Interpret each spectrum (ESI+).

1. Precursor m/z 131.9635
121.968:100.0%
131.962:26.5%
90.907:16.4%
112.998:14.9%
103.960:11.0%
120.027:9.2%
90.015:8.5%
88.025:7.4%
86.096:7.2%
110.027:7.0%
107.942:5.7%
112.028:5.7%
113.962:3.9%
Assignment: Reads as inorganic or metal-containing ion. This scan alone may not settle the call. RT = 433 s

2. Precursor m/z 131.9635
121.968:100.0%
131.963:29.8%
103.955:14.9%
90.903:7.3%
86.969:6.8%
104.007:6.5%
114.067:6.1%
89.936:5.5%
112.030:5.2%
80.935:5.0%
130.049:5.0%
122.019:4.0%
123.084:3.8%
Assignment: Reads as inorganic or metal-containing ion. RT = 434 s

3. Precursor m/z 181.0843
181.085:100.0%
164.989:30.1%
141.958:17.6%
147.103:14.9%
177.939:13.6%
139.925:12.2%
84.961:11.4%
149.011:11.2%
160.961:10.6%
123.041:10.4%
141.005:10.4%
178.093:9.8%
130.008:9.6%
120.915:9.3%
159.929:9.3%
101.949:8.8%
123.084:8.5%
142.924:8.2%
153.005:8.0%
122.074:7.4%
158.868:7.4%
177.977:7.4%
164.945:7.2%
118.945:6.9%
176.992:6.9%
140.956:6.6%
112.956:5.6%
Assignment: Tentative composition C8H14NaO3+. The call may need more than this one scan. Much of the strong signal is not assigned to this ion. RT = 437 s

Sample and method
Mass spectrometer: maXis 4G
Sample: run type: blank
Project: Nobel twin study blood plasma
Repository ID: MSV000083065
